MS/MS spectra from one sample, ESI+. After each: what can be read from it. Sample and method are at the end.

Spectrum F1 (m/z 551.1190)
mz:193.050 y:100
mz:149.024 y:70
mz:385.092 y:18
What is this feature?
Likely O=C(O)c1ccc(C(=O)OCCOC(=O)c2ccc(C(=O)OCCOC(=O)c3ccc(C(=O)O)cc3)cc2)cc1 (C28H22O12, [M+H]+). Class: Carboxylic acids and derivatives. RT 10.4 min.
Ranked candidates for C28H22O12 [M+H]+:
  O=C(O)c1ccc(C(=O)OCCOC(=O)c2ccc(C(=O)OCCOC(=O)c3ccc(C(=O)O)cc3)cc2)cc1 0.74
  something else 0.26
Peak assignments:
  385.092: C20H17O8+ from *CCOC(=O)c1ccc(C(=O)OCCOC(=O)c2ccc(C(=O)O)cc2)cc1
  193.050: C10H9O4+ from *CCOC(=O)c1ccc(C(=O)O)cc1
  149.024: C8H5O3+ from *C(=O)c1ccc(C(=O)O)cc1

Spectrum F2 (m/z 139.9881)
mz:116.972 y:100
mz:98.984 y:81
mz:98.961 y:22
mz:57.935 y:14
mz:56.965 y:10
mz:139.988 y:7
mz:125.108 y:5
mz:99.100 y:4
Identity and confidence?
Likely inorganic or metal-containing ion. RT 10.5 min.

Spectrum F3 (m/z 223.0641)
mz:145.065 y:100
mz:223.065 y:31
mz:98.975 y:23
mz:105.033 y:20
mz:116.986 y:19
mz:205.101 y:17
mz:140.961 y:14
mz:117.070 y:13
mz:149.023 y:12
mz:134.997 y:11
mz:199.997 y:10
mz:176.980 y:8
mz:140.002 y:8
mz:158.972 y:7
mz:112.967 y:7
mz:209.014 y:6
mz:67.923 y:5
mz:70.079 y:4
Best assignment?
Not annotated. RT 10.6 min.

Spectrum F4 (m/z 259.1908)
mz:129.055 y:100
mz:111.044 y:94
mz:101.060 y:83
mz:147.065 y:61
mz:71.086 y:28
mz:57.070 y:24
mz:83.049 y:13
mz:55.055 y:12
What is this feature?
[M+H]+ of C14H26O4; probably Mono(2-ethylhexyl) adipate, CCCCC(CC)COC(=O)CCCCC(=O)O or a near isomer. Class: Fatty Acyls. RT 10.8 min.
Ranked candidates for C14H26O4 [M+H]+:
  Mono(2-ethylhexyl) adipate, CCCCC(CC)COC(=O)CCCCC(=O)O 0.40
  Diisobutyl adipate, CC(C)COC(=O)CCCCC(=O)OCC(C)C 0.04
  something else 0.56
Peak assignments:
  147.065: C6H11O4+
  129.055: C6H9O3+
  111.044: C6H7O2+
  101.060: C5H9O2+
  83.049: C5H7O+
  71.086: C5H11+
  57.070: C4H9+
  55.055: C4H7+

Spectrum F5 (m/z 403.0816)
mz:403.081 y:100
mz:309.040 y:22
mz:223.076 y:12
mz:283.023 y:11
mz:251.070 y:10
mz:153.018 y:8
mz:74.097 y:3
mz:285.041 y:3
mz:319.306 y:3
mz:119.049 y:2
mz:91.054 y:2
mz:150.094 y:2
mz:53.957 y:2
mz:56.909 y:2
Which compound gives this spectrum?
Not annotated. RT 10.3 min.

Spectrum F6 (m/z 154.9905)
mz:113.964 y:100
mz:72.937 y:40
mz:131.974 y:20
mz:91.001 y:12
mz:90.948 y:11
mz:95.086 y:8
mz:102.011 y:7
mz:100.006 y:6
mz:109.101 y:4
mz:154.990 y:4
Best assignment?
Probably not a sample metabolite as such: iron adduct ion, FeC4H7N2O+. RT 10.6 min.

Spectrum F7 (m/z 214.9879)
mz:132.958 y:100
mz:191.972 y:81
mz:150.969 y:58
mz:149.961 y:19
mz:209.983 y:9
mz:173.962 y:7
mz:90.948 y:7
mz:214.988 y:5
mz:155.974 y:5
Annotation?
Likely inorganic or metal-containing ion. RT 10.1 min.

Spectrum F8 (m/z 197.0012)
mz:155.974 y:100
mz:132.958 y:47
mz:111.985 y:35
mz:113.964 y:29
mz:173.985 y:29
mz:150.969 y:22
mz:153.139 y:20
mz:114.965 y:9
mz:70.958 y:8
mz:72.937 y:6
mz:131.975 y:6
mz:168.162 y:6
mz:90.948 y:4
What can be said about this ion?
Likely inorganic or metal-containing ion. RT 10.0 min.

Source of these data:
Organism: Alistipes finegoldii
Instrument: Q Exactive
Preparation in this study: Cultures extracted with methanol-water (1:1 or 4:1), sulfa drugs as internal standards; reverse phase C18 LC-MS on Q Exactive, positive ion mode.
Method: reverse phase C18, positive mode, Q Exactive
Setting: anaerobic
Extract: methanol-water 1:1
Material: bacterial culture
Medium: PBS 1x enriched with chemical compounds
Time: 120 h
Study: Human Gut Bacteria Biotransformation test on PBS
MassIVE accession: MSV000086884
